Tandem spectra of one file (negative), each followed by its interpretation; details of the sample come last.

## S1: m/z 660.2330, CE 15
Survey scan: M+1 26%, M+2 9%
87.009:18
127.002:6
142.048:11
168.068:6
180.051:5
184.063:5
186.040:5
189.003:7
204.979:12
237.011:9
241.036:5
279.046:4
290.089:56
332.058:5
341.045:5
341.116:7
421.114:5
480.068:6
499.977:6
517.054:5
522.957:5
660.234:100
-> Unknown. Retention 1.5 min.

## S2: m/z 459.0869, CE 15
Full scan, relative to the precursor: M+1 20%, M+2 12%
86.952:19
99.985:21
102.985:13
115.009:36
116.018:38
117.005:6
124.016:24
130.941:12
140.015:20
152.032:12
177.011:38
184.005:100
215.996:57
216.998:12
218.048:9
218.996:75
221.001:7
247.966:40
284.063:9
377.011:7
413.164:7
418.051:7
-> Formula candidates: C21H19N2O8S- (89% of fragment height). Retention 1.7 min.

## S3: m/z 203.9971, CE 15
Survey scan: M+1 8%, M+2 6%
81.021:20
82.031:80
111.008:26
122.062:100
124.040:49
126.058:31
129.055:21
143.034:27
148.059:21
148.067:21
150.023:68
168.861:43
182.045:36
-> Precursor loses SO3 to 124.040. Retention 1.8 min.

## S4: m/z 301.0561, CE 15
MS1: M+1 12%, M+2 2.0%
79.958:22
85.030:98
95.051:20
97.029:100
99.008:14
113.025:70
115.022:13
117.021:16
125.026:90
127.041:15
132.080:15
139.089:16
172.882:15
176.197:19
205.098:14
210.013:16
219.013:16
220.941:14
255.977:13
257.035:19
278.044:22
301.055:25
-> Ion formula probably C12H13O9-. Retention 1.9 min.

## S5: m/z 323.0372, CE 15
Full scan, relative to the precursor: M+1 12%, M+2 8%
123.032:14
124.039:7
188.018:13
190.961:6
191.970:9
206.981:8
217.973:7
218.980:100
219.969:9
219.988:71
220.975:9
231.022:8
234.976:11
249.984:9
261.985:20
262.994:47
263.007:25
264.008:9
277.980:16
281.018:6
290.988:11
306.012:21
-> Precursor loses NH3 to 306.012, C2H7N to 277.980. Retention 2.0 min.

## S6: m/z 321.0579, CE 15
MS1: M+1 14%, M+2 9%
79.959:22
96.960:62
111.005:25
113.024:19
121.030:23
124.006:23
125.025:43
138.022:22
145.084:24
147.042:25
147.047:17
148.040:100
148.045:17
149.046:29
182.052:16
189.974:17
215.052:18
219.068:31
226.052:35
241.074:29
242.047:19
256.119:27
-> No confident match or formula. Retention 2.1 min.

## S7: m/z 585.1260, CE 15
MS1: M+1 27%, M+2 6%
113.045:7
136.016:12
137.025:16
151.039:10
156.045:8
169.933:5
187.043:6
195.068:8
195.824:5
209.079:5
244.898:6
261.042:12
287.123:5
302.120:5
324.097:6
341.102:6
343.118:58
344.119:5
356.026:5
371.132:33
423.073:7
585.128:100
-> Precursor loses C6H10O5 to 423.073. Retention 2.5 min.

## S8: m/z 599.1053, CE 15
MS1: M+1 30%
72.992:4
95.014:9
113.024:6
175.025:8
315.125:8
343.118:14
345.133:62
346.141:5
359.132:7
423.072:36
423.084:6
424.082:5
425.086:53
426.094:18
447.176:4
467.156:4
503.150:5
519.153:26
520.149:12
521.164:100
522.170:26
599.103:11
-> Precursor loses SO3 to 519.153, C6H8O6 to 423.072. Retention 2.6 min.

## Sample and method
Instrument: Waters SYNAPT G2-S
